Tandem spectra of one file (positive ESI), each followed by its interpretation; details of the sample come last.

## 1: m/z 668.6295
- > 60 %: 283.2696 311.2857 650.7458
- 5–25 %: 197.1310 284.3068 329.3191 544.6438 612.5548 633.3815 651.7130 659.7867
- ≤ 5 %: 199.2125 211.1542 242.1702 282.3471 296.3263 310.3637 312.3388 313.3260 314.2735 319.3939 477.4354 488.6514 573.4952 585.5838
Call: Best ion formula, uncertain: C45H82NO2+. A better scan would help confirm this. Much of the strong signal is not assigned to this ion. tR 72.3 min.

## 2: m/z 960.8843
- > 60 %: 577.5343 661.6667 687.6445 [C42H87O6+]
- 25–60 %: 943.9057
- 5–25 %: 549.4863 [C35H65O4+] 605.5691 633.6313 659.6360
- ≤ 5 %: 689.6271 715.7083
Call: Best ion formula, uncertain: C61H118NO6+. A better scan would help confirm this. tR 72.3 min.

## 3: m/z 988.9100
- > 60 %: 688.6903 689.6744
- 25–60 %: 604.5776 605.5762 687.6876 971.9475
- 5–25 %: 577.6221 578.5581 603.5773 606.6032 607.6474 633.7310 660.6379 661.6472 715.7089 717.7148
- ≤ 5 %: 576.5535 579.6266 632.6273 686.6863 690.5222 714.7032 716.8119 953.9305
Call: Best ion formula, uncertain: C63H120NO6+. Class: Glycerolipids. The selected precursor is its M+2 isotope peak. tR 72.3 min.

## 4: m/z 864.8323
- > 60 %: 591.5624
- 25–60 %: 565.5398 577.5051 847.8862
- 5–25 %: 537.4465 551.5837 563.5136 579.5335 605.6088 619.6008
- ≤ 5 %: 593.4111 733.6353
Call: Composition C55H110NO5+; not identified further. tR 72.4 min.

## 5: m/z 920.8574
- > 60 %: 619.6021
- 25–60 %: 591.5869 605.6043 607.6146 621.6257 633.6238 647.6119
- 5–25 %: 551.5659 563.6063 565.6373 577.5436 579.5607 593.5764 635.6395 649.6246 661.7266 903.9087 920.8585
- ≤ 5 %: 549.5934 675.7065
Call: Best ion formula, uncertain: C58H114NO6+. tR 72.4 min.

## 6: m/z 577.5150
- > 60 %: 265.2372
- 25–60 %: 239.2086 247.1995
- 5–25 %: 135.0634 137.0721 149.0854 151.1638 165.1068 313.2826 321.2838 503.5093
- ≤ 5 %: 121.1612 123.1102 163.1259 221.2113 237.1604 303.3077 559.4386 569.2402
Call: Composition C37H69O4+; not identified further. A better scan would help confirm this. tR 72.5 min.

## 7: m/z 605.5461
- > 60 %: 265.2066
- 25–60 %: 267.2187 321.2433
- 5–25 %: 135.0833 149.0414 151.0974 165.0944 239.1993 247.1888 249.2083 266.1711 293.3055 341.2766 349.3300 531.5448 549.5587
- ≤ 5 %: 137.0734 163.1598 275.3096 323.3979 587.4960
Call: Best ion formula, uncertain: C39H73O4+. tR 72.5 min.

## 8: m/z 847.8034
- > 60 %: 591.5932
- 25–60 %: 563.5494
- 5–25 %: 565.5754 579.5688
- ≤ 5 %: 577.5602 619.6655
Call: Best ion formula, uncertain: C55H107O5+. A better scan would help confirm this. tR 72.5 min.

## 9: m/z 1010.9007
- > 60 %: 993.9345
- 25–60 %: 625.5512 [C42H73O3+] 663.6743 [C48H87+] 689.6769 [C46H89O3+]
- 5–25 %: 653.6437 709.6572 711.6643 737.6727 [C50H89O3+]
- ≤ 5 %: 313.2463 425.4844 975.9583
Call: Best ion formula, uncertain: C65H120NO6+. A better scan would help confirm this. tR 72.6 min.

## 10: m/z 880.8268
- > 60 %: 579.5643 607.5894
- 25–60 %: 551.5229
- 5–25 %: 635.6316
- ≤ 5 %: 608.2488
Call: Best ion formula, uncertain: C55H110NO6+. tR 72.7 min.

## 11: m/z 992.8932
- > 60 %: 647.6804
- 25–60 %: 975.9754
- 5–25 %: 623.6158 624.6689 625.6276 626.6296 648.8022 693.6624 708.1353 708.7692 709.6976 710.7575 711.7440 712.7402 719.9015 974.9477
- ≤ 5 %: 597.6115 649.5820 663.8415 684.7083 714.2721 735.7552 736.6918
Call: Best ion formula, uncertain: C65H118NO5+. A better scan would help confirm this. tR 72.8 min.

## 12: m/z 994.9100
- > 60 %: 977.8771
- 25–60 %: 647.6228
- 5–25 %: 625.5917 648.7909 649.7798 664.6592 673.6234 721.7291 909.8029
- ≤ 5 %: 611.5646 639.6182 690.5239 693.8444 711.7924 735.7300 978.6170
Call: Best ion formula, uncertain: C65H120NO5+. Another ion of the same compound would help confirm this. tR 72.8 min.

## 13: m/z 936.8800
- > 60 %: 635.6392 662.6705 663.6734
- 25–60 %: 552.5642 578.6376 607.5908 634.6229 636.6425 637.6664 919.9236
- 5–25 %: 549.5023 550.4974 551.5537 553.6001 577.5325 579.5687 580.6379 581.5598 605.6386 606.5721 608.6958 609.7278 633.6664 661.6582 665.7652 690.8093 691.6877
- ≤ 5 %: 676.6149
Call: Best ion formula, uncertain: C59H116NO6+. The selected precursor is its M+2 isotope peak. tR 72.9 min.

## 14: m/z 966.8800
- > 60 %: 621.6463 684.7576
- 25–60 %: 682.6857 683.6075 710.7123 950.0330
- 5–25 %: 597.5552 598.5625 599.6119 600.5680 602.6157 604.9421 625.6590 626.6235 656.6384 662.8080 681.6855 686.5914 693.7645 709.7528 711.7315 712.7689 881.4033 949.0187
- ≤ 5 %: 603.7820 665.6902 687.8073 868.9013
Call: Best ion formula, uncertain: C61H117NNaO5+. Another ion of the same compound would help confirm this. tR 72.9 min.

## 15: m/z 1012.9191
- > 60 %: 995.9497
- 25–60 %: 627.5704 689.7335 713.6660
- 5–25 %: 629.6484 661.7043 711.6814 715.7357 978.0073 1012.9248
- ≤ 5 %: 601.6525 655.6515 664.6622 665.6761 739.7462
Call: Best ion formula, uncertain: C65H122NO6+. tR 73.0 min.

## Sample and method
Organism or sample type: Homo sapiens
Acquired on: LTQ Orbitrap Velos
Study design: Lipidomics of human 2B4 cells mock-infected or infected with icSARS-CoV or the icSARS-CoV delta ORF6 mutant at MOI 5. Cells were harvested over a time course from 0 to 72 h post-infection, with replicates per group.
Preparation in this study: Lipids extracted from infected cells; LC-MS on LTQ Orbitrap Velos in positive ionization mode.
This injection: time: 0 h post-infection; method: lipidomics, positive ionization, LTQ Orbitrap Velos; material: cells; dose: MOI 5; strain: 2B4; treatment: icSARS-CoV delta ORF6 mutant infection
Study: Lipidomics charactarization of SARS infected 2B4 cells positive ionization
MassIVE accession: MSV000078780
